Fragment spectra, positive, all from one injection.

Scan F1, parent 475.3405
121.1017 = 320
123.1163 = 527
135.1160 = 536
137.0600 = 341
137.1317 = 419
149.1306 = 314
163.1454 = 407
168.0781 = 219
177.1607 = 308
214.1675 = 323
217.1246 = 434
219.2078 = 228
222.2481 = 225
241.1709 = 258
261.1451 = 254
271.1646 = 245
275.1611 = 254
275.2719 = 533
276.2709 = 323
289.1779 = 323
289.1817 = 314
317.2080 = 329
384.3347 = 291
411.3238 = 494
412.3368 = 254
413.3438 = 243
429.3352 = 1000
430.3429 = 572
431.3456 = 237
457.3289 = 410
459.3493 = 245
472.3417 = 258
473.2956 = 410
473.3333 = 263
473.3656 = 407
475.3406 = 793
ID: Best ion formula, uncertain: C29H47O5+. A better scan would help confirm this. Retention time: 7.8 min.

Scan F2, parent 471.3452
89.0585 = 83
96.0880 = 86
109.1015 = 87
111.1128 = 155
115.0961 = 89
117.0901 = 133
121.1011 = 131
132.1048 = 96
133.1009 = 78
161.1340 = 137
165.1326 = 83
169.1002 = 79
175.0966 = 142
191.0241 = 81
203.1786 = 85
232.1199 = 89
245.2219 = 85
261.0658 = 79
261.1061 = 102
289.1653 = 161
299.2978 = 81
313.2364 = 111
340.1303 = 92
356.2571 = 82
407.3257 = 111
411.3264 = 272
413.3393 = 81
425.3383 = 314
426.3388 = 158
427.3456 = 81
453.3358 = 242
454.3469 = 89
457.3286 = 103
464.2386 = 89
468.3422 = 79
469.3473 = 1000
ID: Best ion formula, uncertain: C30H47O4+. A better scan would help confirm this. Retention time: 7.8 min.

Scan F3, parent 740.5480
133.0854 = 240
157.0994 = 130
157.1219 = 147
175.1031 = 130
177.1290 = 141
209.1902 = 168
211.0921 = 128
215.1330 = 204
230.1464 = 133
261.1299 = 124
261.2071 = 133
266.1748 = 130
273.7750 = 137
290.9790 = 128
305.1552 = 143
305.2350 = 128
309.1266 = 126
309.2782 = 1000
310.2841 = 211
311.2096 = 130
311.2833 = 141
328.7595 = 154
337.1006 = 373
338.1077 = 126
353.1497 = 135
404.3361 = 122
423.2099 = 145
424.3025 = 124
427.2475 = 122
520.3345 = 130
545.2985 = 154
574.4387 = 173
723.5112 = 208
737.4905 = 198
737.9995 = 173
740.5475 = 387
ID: Best ion formula, uncertain: C38H78NO12+. A better scan would help confirm this. Retention time: 7.8 min.

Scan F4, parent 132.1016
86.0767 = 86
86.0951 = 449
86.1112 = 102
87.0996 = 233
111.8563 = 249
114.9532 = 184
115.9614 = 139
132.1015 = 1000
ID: The ion is C6H14NO2+. Retention time: 9.8 min.

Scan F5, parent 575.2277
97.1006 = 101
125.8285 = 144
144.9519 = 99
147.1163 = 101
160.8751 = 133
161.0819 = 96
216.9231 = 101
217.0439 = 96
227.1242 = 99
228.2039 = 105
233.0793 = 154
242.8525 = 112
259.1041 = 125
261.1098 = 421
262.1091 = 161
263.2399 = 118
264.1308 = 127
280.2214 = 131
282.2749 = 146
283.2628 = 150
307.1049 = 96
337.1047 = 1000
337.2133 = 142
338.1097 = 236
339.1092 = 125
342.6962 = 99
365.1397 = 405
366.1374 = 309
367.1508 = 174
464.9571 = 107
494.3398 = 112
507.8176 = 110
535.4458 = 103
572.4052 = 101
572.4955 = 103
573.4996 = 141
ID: Small ions: 147.1163 C11H15+, 97.1006 C7H13+. Retention time: 9.9 min.

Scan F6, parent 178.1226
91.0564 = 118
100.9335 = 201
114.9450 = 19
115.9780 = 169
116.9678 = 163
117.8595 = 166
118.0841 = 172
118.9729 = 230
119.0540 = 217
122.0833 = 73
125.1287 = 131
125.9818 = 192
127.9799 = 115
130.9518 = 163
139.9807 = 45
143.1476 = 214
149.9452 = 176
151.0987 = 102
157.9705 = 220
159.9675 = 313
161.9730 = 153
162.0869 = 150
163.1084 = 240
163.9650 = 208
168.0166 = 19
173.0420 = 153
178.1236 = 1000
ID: Best ion formula, uncertain: C11H16NO+. Some main peaks are unassigned, so the spectrum may be mixed. Retention time: 10.0 min.

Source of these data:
Species: Homo sapiens
Acquired on: maXis
Preparation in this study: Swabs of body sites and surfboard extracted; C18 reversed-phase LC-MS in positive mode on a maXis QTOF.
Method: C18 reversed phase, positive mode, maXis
Material: skin swab: Foot
Project: Surferbiome Ireland
